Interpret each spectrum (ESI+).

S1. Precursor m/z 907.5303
mz 282.9685 abund 20
mz 625.5353 abund 10
mz 647.5441 abund 100 [C37H75O8+]
mz 665.6547 abund 3
Annotation: Ion C47H81NaO13P+, likely [M+Na]+ of C47H81O13P; structure open. A better scan would help confirm this. Confidence 0.88. RT 2401 s.

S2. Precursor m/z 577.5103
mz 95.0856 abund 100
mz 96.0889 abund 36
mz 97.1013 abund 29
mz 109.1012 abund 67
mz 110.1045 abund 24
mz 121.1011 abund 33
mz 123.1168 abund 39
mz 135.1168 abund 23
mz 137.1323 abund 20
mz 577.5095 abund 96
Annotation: Low-mass fragments fit 137.1323 C10H17+, 135.1168 C10H15+, 123.1168 C9H15+, 121.1011 C9H13+, 109.1012 C8H13+, 97.1013 C7H13+, 95.0856 C7H11+. RT 2406 s.

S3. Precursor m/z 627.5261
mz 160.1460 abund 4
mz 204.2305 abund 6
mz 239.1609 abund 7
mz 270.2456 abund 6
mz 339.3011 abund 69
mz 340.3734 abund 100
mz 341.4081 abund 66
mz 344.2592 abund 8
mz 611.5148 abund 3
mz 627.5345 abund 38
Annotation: Best ion formula, uncertain: C41H69O4+. What was isolated is the M+2 isotope of that ion. RT 2407 s.

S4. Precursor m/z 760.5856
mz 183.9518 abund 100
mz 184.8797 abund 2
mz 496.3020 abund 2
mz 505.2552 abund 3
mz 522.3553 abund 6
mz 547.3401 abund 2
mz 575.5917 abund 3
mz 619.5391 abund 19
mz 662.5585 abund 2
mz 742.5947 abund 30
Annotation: Best ion formula, uncertain: C42H83NO8P+. A better scan would help confirm this. Some main peaks are unassigned, so the spectrum may be mixed. RT 2408 s.

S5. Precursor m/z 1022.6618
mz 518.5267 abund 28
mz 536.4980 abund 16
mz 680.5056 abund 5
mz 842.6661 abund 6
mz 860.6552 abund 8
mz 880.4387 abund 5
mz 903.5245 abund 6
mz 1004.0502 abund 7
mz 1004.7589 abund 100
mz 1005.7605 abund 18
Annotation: Best ion formula, uncertain: C52H96NO18+. A better scan would help confirm this. Some main peaks are unassigned, so the spectrum may be mixed. RT 2411 s.

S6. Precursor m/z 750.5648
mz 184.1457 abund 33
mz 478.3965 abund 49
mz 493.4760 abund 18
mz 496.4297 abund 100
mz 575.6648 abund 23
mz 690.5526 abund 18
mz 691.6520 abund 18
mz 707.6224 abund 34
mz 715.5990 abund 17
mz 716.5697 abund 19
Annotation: Best ion formula, uncertain: C40H81NO9P+. RT 2414 s.

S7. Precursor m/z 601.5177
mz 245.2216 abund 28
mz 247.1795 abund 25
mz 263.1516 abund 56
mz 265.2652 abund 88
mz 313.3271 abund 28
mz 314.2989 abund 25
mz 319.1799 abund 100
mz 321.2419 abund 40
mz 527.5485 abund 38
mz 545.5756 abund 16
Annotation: Best ion formula, uncertain: C39H69O4+. A better scan would help confirm this. RT 2420 s.

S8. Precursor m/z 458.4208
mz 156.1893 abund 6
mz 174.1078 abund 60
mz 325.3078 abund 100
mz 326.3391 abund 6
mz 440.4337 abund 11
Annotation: Ion formula C27H56NO4+; adduct and structure open. A better scan would help confirm this. RT 2426 s.

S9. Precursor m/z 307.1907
mz 92.0236 abund 3
mz 109.1011 abund 3
mz 121.0280 abund 4
mz 149.0232 abund 100 [C8H5O3+]
mz 223.9777 abund 6
mz 251.0489 abund 7
mz 265.9891 abund 3
mz 267.9406 abund 3
Annotation: Ion C18H27O4+, likely [M+H]+ of C18H26O4; structure open. Confidence 0.98. RT 2428 s.
Ranked candidates for C18H26O4 [M+H]+: 0.28 Dipentyl phthalate, CCCCCOC(=O)c1ccccc1C(=O)OCCCCC; 0.05 Decyl hydrogen phthalate, CCCCCCCCCCOC(=O)c1ccccc1C(=O)O; 0.04 Monoisodecyl phthalate, CC(C)CCCCCCCOC(=O)c1ccccc1C(=O)O; 0.03 1-O-butyl 2-O-hexyl benzene-1,2-dicarboxylate, CCCCCCOC(=O)c1ccccc1C(=O)OCCCC; 0.60 not listed

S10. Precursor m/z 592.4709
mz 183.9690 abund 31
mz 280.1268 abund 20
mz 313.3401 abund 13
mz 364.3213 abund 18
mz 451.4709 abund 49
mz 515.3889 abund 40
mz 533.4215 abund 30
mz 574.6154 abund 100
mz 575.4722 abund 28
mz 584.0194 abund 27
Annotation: Ion formula C32H67NO6P+; adduct and structure open. A better scan would help confirm this. RT 2437 s.

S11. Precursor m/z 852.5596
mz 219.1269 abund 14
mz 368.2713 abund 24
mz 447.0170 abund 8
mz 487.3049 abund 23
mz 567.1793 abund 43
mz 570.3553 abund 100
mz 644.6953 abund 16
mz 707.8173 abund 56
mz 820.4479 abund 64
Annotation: Best ion formula, uncertain: C43H83NO13P+. RT 2439 s.

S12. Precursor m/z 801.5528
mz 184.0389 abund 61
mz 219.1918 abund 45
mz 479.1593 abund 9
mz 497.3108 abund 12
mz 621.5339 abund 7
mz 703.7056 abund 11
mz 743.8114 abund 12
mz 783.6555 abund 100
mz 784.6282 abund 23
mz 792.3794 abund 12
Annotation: Best ion formula, uncertain: C48H73N4O6+. This ion alone may not settle the call. Some main peaks are unassigned, so the spectrum may be mixed. RT 2443 s.

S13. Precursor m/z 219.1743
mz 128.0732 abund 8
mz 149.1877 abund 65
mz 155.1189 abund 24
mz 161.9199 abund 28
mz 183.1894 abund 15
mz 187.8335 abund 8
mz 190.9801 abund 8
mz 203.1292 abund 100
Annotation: Ion formula C15H23O+; adduct and structure open. A better scan would help confirm this. Some main peaks are unassigned, so the spectrum may be mixed. RT 2449 s.

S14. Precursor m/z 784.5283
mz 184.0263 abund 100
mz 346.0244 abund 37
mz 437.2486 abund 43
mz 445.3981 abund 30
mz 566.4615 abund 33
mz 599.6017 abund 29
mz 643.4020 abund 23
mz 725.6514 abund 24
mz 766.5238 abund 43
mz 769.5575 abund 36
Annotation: Best ion formula, uncertain: C48H70N3O6+. This ion alone may not settle the call. RT 2453 s.

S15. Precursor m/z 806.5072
mz 152.0067 abund 9 [C3H3N3NaO3+]
mz 184.0732 abund 2 [C10H11NNaO+]
mz 219.1743 abund 7 [C15H23O+]
mz 241.1562 abund 7 [C15H22NaO+]
mz 370.1740 abund 31 [C18H25N3NaO4+]
mz 588.3411 abund 20
mz 806.5078 abund 100 [C48H69N3NaO6+ (precursor)]
Annotation: [M+Na]+ of C48H69N3O6; a weak lead is CC(C)Cc1cc(Cn2c(=O)n(Cc3cc(CC(C)C)c(O)c(C(C)(C)C)c3)c(=O)n(Cc3cc(CC(C)C)c(O)c(C(C)(C)C)c3)c2=O)cc(C(C)(C)C)c1O or something close to it. Confidence 0.51. RT 2453 s.
Ranked candidates for C48H69N3O6 [M+Na]+: 0.30 Irganox 3114, CC(C)(C)c1cc(Cn2c(=O)n(Cc3cc(C(C)(C)C)c(O)c(C(C)(C)C)c3)c(=O)n(Cc3cc(C(C)(C)C)c(O)c(C(C)(C)C)c3)c2=O)cc(C(C)(C)C)c1O; 0.03 CC(C)Cc1cc(Cn2c(=O)n(Cc3cc(CC(C)C)c(O)c(C(C)(C)C)c3)c(=O)n(Cc3cc(CC(C)C)c(O)c(C(C)(C)C)c3)c2=O)cc(C(C)(C)C)c1O; 0.67 not listed

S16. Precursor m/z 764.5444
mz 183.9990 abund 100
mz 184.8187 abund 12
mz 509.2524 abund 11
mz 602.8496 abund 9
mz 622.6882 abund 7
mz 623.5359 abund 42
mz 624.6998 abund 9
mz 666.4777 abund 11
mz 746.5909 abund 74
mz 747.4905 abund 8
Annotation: Best ion formula, uncertain: C40H79NO10P+. A better scan would help confirm this. RT 2456 s.

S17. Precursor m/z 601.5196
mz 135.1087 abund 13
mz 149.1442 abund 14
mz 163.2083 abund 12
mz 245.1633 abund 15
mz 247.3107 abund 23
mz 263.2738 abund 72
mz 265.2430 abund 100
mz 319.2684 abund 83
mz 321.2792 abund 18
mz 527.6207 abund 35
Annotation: Best ion formula, uncertain: C39H69O4+. A better scan would help confirm this. RT 2478 s.

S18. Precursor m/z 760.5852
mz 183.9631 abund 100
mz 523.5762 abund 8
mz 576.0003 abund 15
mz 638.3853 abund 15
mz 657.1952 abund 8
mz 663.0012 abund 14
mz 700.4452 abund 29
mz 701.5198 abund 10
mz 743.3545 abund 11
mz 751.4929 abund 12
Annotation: Ion formula C42H83NO8P+; adduct and structure open. RT 2493 s.

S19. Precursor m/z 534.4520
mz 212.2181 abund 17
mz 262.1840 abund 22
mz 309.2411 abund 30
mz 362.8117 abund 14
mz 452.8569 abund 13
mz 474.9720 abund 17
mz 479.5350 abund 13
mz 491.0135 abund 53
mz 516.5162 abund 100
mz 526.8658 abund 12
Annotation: Best ion formula, uncertain: C33H60NO4+. RT 2496 s.

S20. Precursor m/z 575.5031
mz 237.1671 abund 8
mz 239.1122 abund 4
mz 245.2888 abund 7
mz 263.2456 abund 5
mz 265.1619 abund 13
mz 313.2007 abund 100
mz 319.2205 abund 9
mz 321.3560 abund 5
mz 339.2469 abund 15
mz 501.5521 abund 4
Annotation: Ion formula C37H67O4+; adduct and structure open. A better scan would help confirm this. Some main peaks are unassigned, so the spectrum may be mixed. RT 2499 s.

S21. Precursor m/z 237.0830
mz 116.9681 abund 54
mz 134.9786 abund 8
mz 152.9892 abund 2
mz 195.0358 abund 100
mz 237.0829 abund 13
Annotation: Probably not a sample metabolite as such: calcium adduct ion, CaC8H21O3S+. Confidence 0.93. RT 2506 s.

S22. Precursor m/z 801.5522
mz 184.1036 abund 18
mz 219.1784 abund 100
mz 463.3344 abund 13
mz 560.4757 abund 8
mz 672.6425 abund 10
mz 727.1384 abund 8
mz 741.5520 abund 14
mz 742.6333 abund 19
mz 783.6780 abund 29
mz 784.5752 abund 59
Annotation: Best ion formula, uncertain: C48H73N4O6+. Some main peaks are unassigned, so the spectrum may be mixed. RT 2508 s.

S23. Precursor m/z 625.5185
mz 91.0544 abund 31 [C7H7+]
mz 95.0858 abund 55 [C7H11+]
mz 105.0700 abund 24 [C8H9+]
mz 109.1013 abund 36 [C8H13+]
mz 119.0857 abund 33 [C9H11+]
mz 121.1013 abund 34 [C9H13+]
mz 133.1012 abund 24 [C10H13+]
mz 135.1168 abund 24 [C10H15+]
mz 339.2892 abund 100 [C21H39O3+]
mz 625.5182 abund 39 [C41H69O4+ (precursor)]
Annotation: Best ion formula, uncertain: C41H69O4+. RT 2509 s.

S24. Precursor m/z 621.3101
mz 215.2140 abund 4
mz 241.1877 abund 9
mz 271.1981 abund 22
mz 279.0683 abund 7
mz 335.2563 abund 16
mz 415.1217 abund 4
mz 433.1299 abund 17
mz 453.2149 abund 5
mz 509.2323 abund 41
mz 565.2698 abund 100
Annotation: Ion formula C33H51O7P2+; adduct and structure open. A better scan would help confirm this. RT 2510 s.

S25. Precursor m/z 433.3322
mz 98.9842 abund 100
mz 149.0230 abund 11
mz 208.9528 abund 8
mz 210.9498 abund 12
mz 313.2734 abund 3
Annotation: Best ion formula, uncertain: C27H45O4+. Some main peaks are unassigned, so the spectrum may be mixed. RT 2513 s.

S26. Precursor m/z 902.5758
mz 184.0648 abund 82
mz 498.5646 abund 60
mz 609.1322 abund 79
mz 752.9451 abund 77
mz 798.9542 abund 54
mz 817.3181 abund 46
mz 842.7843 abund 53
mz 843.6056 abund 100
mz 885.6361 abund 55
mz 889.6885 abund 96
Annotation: Best ion formula, uncertain: C47H85NO13P+. RT 2517 s.

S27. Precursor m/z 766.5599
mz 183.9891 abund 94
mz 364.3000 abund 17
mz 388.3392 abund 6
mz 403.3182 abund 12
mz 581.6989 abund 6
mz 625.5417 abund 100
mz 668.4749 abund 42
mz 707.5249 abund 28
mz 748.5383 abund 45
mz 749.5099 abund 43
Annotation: Best ion formula, uncertain: C40H81NO10P+. RT 2520 s.

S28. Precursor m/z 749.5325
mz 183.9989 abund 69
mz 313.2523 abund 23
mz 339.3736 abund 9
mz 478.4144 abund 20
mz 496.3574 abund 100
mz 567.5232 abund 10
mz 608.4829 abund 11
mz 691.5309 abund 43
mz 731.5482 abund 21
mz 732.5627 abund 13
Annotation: Best ion formula, uncertain: C40H78O10P+. A better scan would help confirm this. RT 2521 s.

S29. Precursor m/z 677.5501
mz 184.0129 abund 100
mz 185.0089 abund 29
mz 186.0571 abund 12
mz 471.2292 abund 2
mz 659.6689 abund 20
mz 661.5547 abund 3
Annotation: Reads as inorganic or metal-containing ion. A better scan would help confirm this. Confidence 0.78. RT 2524 s.

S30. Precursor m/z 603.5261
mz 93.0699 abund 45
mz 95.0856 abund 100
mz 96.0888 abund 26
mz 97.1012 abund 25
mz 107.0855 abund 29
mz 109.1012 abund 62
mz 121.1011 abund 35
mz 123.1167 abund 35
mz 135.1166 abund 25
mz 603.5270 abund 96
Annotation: Low-mass fragments fit 135.1166 C10H15+, 123.1167 C9H15+, 121.1011 C9H13+, 109.1012 C8H13+, 107.0855 C8H11+, 97.1012 C7H13+, 95.0856 C7H11+, 93.0699 C7H9+. Formula candidates: C39H72O2P+ (score 0.85, explains 80%). Top candidate: [M+H]+ of C39H71O2P. RT 2525 s.

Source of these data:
Organism: Homo sapiens
MS platform: LTQ Orbitrap Velos
Study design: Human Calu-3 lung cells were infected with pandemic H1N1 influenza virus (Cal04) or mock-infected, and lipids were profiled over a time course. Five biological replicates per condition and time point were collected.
Run details: material: cultured lung cells, lipid extract; treatment: mock infection; extract: MPLEx chloroform/methanol, organic phase (lipids); method: lipidomics LC-MS/MS, positive mode, C18 column, LTQ Orbitrap Velos; time: 24 h; strain: Calu-3
Dataset: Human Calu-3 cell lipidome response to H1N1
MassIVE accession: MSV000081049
